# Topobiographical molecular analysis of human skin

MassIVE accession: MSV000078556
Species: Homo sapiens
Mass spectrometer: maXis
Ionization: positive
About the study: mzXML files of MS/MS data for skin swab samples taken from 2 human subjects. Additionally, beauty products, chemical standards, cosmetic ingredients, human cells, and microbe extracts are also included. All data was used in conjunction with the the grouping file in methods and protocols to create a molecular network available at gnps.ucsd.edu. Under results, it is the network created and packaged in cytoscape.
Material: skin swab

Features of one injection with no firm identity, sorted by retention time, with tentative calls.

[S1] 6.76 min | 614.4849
97.064 35 C6H9O+
133.087 110
163.154 35
177.112 72 C8H17O4+
183.210 54 C13H27+
221.140 92
255.152 35
271.264 51 C17H35O2+
291.214 32 C15H31O5+
339.211 35
415.253 145 C18H39O10+ (C13H29N lost)
416.257 43
428.236 32
553.387 35
578.645 32
581.422 34
582.895 40
597.458 389 C31H65O10+ (NH3 lost)
598.461 138
599.466 50
612.292 32
614.482 999 C31H68NO10+ (precursor)
Ion formula C31H68NO10+; adduct and structure open. Likely class: Organooxygen compounds. This scan alone may not settle the call.

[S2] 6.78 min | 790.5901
95.046 34
117.091 37 C6H13O2+
177.112 39 C8H17O4+
211.036 35 C13H7O3+
243.115 35 C19H15+
243.143 42
256.173 47
258.159 42
284.257 56 C17H34NO2+
319.114 39 C17H19O6+
353.227 37
485.253 39
731.034 32
744.356 34
768.723 35
773.565 137 C39H81O14+ (NH3 lost)
774.562 74 C38H80NO14+ (CH4 lost)
775.496 39
775.567 40
786.009 58
788.570 47
790.590 999 C39H84NO14+ (precursor)
Ion formula probably C39H84NO14+. This scan alone may not settle the call.

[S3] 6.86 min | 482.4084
133.085 308
142.169 32
177.112 114
183.212 130
195.122 42 C8H19O5+
221.139 62
239.146 68 C10H23O6+
241.212 56 C15H29O2+
243.124 34
271.264 42
283.176 953 C12H27O7+ (C13H29N lost)
284.180 116
315.294 42
327.292 49
399.305 41
400.311 35
461.732 40
465.377 999 C25H53O7+ (NH3 lost)
466.381 298
467.390 80
479.323 41
482.405 364 C25H56NO7+ (precursor)
Ion C25H56NO7+, likely [M+NH4]+ of C25H52O7; structure open. Likely class: Organooxygen compounds.
Structure candidates for C25H52O7 [M+NH4]+, most likely first: CCCCCCCCCCCCCOCCOCCOCCOCCOCCOCCO 0.33; CC(C)CCCCCCCCCCOCCOCCOCCOCCOCCOCCO 0.15; not listed 0.52

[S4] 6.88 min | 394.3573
107.070 60 C4H11O3+
111.082 32
133.085 308
134.085 31
135.085 31
141.165 31
151.097 38
170.013 29
174.073 28
177.113 121
183.212 44
195.123 999 C8H19O5+ (C13H29N lost)
196.124 115
245.187 32
253.010 28
256.236 29
328.228 28
339.247 34
353.194 56
376.655 34
377.326 352 C21H45O5+ (NH3 lost)
378.331 121
Ion C21H48NO5+, likely [M+NH4]+ of C21H44O5; structure open.
Structure candidates for C21H44O5 [M+NH4]+, most likely first: 2-[2-[2-(2-tridecoxyethoxy)ethoxy]ethoxy]ethanol, CCCCCCCCCCCCCOCCOCCOCCOCCO 0.10; not listed 0.90

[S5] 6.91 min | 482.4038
109.071 41
129.051 49
133.087 91
149.133 47 C11H17+
177.112 132
178.118 49
193.132 56
195.126 54
221.140 72
265.173 45
274.177 43
283.176 999 C12H27O7+ (C13H29N lost)
284.177 140
285.173 43
359.213 54
465.377 756 C25H53O7+ (NH3 lost)
466.379 278
467.379 68
479.225 68
479.321 72
480.804 43
482.403 288 C25H56NO7+ (precursor)
Ion formula probably C25H56NO7+. This ion alone may not settle the call.

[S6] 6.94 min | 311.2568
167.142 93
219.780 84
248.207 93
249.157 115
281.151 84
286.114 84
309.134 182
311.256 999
Ion formula probably C19H35O3+. This scan alone may not settle the call.

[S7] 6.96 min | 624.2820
105.034 500 C7H5O+
106.036 84
111.073 84
119.090 81
139.072 81
163.076 999 C10H11O2+
164.078 140
204.973 88
208.074 84 C14H10NO+
209.151 84 C13H21O2+
221.117 320 C13H17O3+
221.150 88 C14H21O2+
244.925 99
292.223 84
370.140 165 C24H20NO3+
372.146 88 C20H22NO6+
427.181 121
431.150 99 C26H23O6+ (C8H19NO4 lost)
551.363 143
564.399 88
605.981 84
622.024 110
Ion C34H42NO10+, likely [M+NH4]+ of C34H38O10; structure open. Likely class: Benzene and substituted derivatives. This scan alone may not settle the call.

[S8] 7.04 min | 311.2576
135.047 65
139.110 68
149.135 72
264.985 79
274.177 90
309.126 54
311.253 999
Ion formula probably C19H35O3+. This scan alone may not settle the call.
